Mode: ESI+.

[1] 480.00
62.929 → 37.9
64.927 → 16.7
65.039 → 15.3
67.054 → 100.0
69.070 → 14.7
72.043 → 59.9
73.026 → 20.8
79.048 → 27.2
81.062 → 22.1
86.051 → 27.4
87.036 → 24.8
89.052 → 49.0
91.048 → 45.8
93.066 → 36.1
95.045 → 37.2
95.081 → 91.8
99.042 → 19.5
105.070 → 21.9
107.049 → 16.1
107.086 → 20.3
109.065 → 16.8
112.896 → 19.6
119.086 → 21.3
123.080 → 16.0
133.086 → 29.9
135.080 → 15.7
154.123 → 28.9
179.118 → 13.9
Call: Likely inorganic or metal-containing ion. This scan alone may not settle the call. RT 7.1 min.

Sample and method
Source given for the study: Water
Run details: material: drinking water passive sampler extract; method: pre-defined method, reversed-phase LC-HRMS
